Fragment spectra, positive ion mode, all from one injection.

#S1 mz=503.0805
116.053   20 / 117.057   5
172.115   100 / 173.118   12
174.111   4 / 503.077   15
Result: Tentative formulas, best first: C19H23N2O10S2+ 0.10. tR 13.1 min.

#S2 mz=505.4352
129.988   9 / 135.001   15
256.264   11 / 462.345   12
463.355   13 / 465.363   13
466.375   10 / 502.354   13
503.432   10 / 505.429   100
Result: Best ion formula, uncertain: C29H58N2NaO3+. This scan alone may not settle the call. tR 14.2 min.

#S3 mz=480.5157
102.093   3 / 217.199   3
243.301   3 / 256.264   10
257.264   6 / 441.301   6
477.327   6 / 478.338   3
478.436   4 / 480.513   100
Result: Best ion formula, uncertain: C32H66NO+. tR 13.5 min.

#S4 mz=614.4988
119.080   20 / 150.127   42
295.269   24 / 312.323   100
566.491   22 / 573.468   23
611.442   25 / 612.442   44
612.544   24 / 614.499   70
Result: Neutral losses: CH4S to 566.491. tR 14.2 min.

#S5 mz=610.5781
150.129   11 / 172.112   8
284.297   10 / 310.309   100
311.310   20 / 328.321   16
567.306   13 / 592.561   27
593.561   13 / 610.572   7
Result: Neutral losses: H2O to 592.561. Likely formula C38H75NO4 ([M+H]+, ion C38H76NO4+). tR 14.2 min.

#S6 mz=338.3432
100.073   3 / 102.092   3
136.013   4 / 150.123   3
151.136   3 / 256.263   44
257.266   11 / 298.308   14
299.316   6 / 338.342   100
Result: Likely formula C22H43NO ([M+H]+, ion C22H44NO+). This scan alone may not settle the call. tR 13.1 min.

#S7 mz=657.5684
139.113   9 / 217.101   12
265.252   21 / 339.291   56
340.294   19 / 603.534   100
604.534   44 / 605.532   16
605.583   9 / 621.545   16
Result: Neutral losses: 2 H2O to 621.545, 3 H2O to 603.534. Best ion formula, uncertain: C39H77O7+. tR 13.7 min.

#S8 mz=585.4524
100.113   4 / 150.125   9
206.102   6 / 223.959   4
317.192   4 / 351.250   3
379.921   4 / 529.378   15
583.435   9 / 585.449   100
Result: Small ions: 100.113 C6H14N+. tR 14.2 min.

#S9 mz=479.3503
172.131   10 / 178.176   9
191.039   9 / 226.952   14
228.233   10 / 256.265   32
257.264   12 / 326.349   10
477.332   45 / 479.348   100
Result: Not annotated. tR 13.4 min.

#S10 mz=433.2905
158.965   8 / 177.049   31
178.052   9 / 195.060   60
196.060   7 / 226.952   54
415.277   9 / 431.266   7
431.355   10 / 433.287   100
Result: Neutral losses: H2O to 415.277. Ion formula C25H41N2O2S+; adduct and structure open. This scan alone may not settle the call. tR 13.3 min.

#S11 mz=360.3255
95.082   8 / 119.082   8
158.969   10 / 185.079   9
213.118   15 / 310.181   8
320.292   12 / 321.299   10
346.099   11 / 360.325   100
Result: Ion formula C22H43NNaO+; adduct and structure open. This ion alone may not settle the call. tR 13.1 min.

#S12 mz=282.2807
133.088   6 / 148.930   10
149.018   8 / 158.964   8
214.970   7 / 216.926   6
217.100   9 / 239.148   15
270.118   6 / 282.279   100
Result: Best ion formula, uncertain: C18H36NO+. This scan alone may not settle the call. tR 13.8 min.

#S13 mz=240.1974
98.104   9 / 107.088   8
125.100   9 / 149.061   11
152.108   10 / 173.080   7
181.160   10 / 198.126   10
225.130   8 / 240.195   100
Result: Best ion formula, uncertain: C14H26NO2+. This scan alone may not settle the call. tR 13.2 min.

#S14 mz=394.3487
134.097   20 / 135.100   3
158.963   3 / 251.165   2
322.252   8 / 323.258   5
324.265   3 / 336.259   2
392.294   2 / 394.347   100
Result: Assigned ions: 324.265 C23H34N+, 322.252 C23H32N+, 134.097 C9H12N+. Tentatively DODPA, CC(C)(C)CC(C)(C)c1ccc(Nc2ccc(C(C)(C)CC(C)(C)C)cc2)cc1 (C28H43N, [M+H]+). Class: Benzene and substituted derivatives. tR 13.9 min.
Chance of each structure for C28H43N [M+H]+: DODPA, CC(C)(C)CC(C)(C)c1ccc(Nc2ccc(C(C)(C)CC(C)(C)C)cc2)cc1 63% | CCC(C)CC(C)(C)c1ccc(Nc2ccc(C(C)(C)CC(C)(C)C)cc2)cc1 7% | other 30%

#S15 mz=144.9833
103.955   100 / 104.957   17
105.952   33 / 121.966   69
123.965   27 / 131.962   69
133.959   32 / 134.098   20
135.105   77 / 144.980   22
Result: Likely inorganic or metal-containing ion. tR 14.0 min.

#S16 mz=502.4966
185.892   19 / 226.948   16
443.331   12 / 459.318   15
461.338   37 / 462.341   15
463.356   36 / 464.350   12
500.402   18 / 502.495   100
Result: Best ion formula, uncertain: C32H65NNaO+. This ion alone may not settle the call. Much of the strong signal is not assigned to this ion. tR 13.5 min.

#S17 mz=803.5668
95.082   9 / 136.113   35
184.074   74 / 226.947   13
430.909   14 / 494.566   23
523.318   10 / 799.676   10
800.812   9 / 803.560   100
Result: Small ions: 136.113 C9H14N+. tR 13.3 min.

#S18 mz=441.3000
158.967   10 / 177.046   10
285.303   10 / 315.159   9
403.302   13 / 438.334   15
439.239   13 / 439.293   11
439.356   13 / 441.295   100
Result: Best ion formula, uncertain: C26H42NaO4+. This ion alone may not settle the call. tR 13.5 min.

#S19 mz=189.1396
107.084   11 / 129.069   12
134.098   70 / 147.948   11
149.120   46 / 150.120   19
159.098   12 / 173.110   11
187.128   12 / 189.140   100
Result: Ion formula C12H17N2+; adduct and structure open. This scan alone may not settle the call. tR 13.8 min.

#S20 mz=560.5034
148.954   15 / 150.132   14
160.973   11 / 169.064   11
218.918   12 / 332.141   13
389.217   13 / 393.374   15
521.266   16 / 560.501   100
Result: Ion formula C34H67NNaO3+; adduct and structure open. This ion alone may not settle the call. tR 13.7 min.

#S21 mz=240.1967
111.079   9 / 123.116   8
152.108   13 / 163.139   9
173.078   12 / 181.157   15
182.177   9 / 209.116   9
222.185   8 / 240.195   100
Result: Neutral losses: H2O to 222.185. Best ion formula, uncertain: C14H26NO2+. tR 13.7 min.

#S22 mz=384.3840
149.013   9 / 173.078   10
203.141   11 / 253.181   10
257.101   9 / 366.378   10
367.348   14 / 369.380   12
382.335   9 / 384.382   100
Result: Best ion formula, uncertain: C24H50NO2+. This scan alone may not settle the call. tR 13.5 min.

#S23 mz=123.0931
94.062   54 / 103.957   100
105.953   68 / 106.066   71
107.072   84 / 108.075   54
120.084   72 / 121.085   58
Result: Neutral losses: NH3 to 106.066. Likely formula C7H10N2 ([M+H]+, ion C7H11N2+). tR 13.6 min.

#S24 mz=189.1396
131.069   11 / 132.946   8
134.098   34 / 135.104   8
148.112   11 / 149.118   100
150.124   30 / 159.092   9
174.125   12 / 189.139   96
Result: Ion formula C12H17N2+; adduct and structure open. This scan alone may not settle the call. tR 13.3 min.

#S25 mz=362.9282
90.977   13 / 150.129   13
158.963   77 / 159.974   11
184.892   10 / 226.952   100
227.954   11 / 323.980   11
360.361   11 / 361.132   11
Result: Likely inorganic or metal-containing ion. tR 14.4 min.

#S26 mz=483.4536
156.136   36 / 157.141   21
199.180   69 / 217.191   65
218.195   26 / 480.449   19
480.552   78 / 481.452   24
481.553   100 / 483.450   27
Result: Ion formula C29H59N2O3+; adduct and structure open. This scan alone may not settle the call. Much of the strong signal is not assigned to this ion. tR 14.4 min.

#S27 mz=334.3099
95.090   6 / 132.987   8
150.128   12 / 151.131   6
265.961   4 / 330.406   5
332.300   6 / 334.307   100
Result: Best ion formula, uncertain: C20H41NNaO+. This ion alone may not settle the call. tR 13.4 min.

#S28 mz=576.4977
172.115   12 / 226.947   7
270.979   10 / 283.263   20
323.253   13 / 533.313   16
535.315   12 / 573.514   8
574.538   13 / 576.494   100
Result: Best ion formula, uncertain: C34H67NNaO4+. This ion alone may not settle the call. tR 14.0 min.

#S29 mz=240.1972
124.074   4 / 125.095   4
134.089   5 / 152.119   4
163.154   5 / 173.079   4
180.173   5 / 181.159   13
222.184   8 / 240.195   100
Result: Neutral losses: H2O to 222.184, C2H4O2 to 180.173. Best ion formula, uncertain: C14H26NO2+. tR 14.2 min.

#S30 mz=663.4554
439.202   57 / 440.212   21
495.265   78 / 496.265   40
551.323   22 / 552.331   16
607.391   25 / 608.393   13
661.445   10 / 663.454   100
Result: Neutral losses: C4H8 to 607.391. Peaks explained: 607.391 C38H56O4P+, 551.323 C34H48O4P+, 495.265 C30H40O4P+, 439.202 C26H32O4P+. Likely formula C42H63O4P ([M+H]+, ion C42H64O4P+). tR 13.2 min.
Chance of each structure for C42H63O4P [M+H]+: Tris(2,4-di-tert-butylphenyl)phosphate, CC(C)(C)c1ccc(OP(=O)(Oc2ccc(C(C)(C)C)cc2C(C)(C)C)Oc2ccc(C(C)(C)C)cc2C(C)(C)C)c(C(C)(C)C)c1 30% | other 70%

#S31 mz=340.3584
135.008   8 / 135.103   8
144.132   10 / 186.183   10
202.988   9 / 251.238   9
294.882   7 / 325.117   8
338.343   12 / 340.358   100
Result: Ion formula C22H46NO+; adduct and structure open. This scan alone may not settle the call. tR 13.5 min.

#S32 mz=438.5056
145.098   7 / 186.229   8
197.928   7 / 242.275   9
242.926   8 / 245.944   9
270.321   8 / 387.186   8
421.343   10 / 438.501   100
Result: Best ion formula, uncertain: C30H64N+. This scan alone may not settle the call. tR 14.3 min.

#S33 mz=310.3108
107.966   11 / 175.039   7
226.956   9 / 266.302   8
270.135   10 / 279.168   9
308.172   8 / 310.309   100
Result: Best ion formula, uncertain: C20H40NO+. Possibly formed in the source. tR 14.3 min.

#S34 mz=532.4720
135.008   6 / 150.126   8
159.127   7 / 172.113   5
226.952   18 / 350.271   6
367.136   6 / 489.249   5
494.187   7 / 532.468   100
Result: Best ion formula, uncertain: C32H63NNaO3+. This ion alone may not settle the call. tR 14.4 min.

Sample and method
Organism: Streptococcus oralis
Acquired on: maXis
Preparation in this study: Biofilm ethyl acetate extraction, then acetonitrile/methanol; UHPLC Kinetex C18 with maXis qTOF, positive ESI, m/z 100-2000, data-dependent MS/MS.
Sample metadata: material: biofilm extract
Data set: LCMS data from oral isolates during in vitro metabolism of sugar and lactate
